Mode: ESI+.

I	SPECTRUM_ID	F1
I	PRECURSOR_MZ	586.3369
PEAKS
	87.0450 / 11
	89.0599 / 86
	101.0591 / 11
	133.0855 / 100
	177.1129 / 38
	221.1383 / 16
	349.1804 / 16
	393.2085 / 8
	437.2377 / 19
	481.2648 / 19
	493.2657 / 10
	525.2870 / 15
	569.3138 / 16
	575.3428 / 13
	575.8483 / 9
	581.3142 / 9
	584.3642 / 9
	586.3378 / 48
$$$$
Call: Low-mass fragments fit 133.0855 C6H13O3+, 89.0599 C4H9O2+. Often a marker: 133.0855 (polyethylene glycol unit), 89.0599 (polyethylene glycol unit); isomers are possible. RT = 3.3 min

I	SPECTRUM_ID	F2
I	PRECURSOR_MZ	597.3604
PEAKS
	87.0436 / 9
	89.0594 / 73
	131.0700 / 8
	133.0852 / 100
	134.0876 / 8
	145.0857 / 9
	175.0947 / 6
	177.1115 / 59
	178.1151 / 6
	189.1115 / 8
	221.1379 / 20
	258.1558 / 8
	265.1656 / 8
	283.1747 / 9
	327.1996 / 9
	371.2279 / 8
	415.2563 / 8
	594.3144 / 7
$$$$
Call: Low-mass fragments fit 145.0857 C7H13O3+, 131.0700 C6H11O3+, 89.0594 C4H9O2+, 87.0436 C4H7O2+. Often a marker: 89.0594 (polyethylene glycol unit); isomers are possible. RT = 3.3 min

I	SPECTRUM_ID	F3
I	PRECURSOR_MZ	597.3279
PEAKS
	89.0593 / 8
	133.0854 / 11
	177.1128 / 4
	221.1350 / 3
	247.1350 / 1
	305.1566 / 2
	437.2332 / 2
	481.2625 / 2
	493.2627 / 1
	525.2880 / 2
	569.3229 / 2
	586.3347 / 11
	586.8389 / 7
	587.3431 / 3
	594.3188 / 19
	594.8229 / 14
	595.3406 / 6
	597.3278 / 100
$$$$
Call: Low-mass fragments fit 133.0854 C6H13O3+, 89.0593 C4H9O2+. Often a marker: 133.0854 (polyethylene glycol unit), 89.0593 (polyethylene glycol unit); isomers are possible. RT = 3.3 min

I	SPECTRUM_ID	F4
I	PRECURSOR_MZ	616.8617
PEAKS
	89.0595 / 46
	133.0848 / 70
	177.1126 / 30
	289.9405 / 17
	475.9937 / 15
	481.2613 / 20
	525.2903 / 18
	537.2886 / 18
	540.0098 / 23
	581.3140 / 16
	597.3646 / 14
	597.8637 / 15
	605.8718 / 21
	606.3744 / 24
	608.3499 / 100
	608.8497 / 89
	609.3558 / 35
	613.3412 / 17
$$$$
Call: Likely inorganic or metal-containing ion. This scan alone may not settle the call. Estimated probability 0.78. RT = 3.3 min

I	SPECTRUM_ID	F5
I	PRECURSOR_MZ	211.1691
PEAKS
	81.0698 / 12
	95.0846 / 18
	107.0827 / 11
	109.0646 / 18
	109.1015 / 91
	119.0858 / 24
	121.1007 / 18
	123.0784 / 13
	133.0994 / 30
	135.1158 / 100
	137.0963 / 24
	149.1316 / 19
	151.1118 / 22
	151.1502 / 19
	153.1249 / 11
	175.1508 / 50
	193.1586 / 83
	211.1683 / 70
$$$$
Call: Ion C13H23O2+, likely [M+H]+ of C13H22O2; structure open. Estimated probability 0.82. RT = 3.4 min.
Fragment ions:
  81.0698 C6H9+ loss of C7H14O2
  95.0846 C7H11+ loss of C6H12O2
  109.0646 C7H9O+ loss of C6H14O
  109.1015 C8H13+ loss of C5H10O2
  121.1007 C9H13+ loss of C4H10O2
  135.1158 C10H15+ loss of C3H8O2
  137.0963 C9H13O+ loss of C4H10O
  149.1316 C11H17+ loss of C2H6O2
  151.1118 C10H15O+ loss of C3H8O
  193.1586 C13H21O+ loss of H2O
  211.1683 C13H23O2+ precursor

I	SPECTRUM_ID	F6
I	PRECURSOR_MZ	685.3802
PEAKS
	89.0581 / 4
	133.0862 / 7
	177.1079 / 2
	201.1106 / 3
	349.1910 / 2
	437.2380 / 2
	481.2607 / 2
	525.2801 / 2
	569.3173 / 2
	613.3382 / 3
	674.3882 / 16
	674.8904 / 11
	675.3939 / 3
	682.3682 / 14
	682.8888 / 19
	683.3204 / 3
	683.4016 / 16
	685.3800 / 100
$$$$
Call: Ion formula probably C30H62NaO13S+. Another ion of the same compound would help confirm this. RT = 3.4 min

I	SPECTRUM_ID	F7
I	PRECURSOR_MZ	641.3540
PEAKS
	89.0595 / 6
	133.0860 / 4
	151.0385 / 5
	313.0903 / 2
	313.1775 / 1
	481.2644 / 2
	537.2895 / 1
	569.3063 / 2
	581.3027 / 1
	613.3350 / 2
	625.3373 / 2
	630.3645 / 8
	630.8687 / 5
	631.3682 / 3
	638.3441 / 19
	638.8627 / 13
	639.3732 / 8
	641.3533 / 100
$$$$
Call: Low-mass fragments fit 133.0860 C6H13O3+, 89.0595 C4H9O2+. Often a marker: 133.0860 (polyethylene glycol unit), 89.0595 (polyethylene glycol unit); isomers are possible. RT = 3.4 min

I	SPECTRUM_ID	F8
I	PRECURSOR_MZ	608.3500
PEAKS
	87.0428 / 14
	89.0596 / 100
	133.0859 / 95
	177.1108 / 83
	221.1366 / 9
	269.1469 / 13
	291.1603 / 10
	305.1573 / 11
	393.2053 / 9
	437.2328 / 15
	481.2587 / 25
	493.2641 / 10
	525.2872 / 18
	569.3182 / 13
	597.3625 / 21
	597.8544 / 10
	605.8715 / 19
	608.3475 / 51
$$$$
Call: Low-mass fragments fit 133.0859 C6H13O3+, 89.0596 C4H9O2+. Often a marker: 133.0859 (polyethylene glycol unit), 89.0596 (polyethylene glycol unit); isomers are possible. RT = 3.3 min

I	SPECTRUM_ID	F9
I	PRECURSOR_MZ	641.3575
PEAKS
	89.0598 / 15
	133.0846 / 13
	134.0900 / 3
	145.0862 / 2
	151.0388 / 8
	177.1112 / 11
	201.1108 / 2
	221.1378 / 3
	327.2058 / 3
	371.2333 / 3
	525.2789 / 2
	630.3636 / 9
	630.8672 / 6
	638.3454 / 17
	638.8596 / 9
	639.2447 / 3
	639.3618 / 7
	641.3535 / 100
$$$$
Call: Low-mass fragments fit 145.0862 C7H13O3+, 89.0598 C4H9O2+. Often a marker: 89.0598 (polyethylene glycol unit); isomers are possible. RT = 3.4 min

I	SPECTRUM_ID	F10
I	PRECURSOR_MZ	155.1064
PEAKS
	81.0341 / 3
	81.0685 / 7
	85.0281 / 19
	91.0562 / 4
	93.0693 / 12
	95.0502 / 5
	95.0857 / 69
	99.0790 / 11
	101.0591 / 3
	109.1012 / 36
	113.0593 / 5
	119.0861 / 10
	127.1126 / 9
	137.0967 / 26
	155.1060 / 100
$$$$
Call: Ion C9H15O2+, likely [M+H]+ of C9H14O2; structure open. This scan alone may not settle the call. Estimated probability 0.89. RT = 3.4 min.
Ranked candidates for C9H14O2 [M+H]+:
  5-pent-1-enyloxolan-2-one, CCCC=CC1CCC(=O)O1 0.14
  5-(3-methylbut-1-enyl)oxolan-2-one, CC(C)C=CC1CCC(=O)O1 0.03
  none of these 0.83
Fragment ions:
  81.0341 C5H5O+ loss of C4H10O
  85.0281 C4H5O2+ loss of C5H10
  93.0693 C7H9+ loss of C2H6O2
  95.0857 C7H11+ loss of C2H4O2
  101.0591 C5H9O2+ loss of C4H6
  109.1012 C8H13+ loss of CH2O2
  113.0593 C6H9O2+ loss of C3H6
  119.0861 C9H11+ loss of 2 H2O
  155.1060 C9H15O2+ precursor

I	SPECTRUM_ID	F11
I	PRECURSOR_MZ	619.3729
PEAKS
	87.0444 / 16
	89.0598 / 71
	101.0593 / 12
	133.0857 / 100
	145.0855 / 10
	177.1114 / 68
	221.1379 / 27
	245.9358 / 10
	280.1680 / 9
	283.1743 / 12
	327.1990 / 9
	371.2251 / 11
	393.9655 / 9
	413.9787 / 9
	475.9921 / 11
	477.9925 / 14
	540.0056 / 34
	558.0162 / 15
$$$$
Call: Low-mass fragments fit 145.0855 C7H13O3+, 133.0857 C6H13O3+, 101.0593 C5H9O2+, 89.0598 C4H9O2+, 87.0444 C4H7O2+. Often a marker: 133.0857 (polyethylene glycol unit), 89.0598 (polyethylene glycol unit); isomers are possible. RT = 3.4 min

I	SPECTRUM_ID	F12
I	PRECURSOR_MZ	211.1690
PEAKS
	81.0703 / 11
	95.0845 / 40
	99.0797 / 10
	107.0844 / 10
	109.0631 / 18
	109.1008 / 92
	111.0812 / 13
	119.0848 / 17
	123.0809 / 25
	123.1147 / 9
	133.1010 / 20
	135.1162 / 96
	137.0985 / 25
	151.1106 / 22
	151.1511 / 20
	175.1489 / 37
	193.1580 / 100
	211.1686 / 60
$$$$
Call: Ion C13H23O2+, likely [M+H]+ of C13H22O2; structure open. Estimated probability 0.82. RT = 3.4 min.
Fragment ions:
  81.0703 C6H9+ loss of C7H14O2
  95.0845 C7H11+ loss of C6H12O2
  99.0797 C6H11O+ loss of C7H12O
  107.0844 C8H11+ loss of C5H12O2
  109.1008 C8H13+ loss of C5H10O2
  123.0809 C8H11O+ loss of C5H12O
  133.1010 C10H13+ loss of C3H10O2
  135.1162 C10H15+ loss of C3H8O2
  151.1106 C10H15O+ loss of C3H8O
  193.1580 C13H21O+ loss of H2O
  211.1686 C13H23O2+ precursor

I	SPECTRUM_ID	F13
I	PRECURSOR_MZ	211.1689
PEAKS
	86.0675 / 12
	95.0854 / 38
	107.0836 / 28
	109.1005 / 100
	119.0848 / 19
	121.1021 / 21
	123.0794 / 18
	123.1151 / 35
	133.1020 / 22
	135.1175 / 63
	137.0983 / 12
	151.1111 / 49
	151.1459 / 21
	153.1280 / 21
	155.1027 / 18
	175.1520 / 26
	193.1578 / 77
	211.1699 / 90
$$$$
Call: Composition C13H23O2+; not identified further. This scan alone may not settle the call. RT = 3.4 min

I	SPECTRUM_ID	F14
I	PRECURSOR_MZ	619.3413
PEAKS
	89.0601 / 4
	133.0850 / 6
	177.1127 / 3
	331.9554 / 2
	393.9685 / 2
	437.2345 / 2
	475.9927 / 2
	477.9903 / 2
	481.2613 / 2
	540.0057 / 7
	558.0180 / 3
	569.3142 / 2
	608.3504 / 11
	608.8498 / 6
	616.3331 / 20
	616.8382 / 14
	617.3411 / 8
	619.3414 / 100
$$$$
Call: Low-mass fragments fit 89.0601 C4H9O2+. Often a marker: 89.0601 (polyethylene glycol unit); isomers are possible. RT = 3.3 min

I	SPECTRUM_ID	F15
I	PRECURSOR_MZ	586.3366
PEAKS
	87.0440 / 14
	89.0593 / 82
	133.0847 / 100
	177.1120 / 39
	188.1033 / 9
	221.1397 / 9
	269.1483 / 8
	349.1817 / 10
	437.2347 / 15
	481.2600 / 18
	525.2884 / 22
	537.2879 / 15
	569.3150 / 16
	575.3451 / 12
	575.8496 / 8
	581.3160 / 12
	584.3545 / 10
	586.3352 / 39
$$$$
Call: Low-mass fragments fit 89.0593 C4H9O2+, 87.0440 C4H7O2+. Often a marker: 89.0593 (polyethylene glycol unit); isomers are possible. RT = 3.3 min
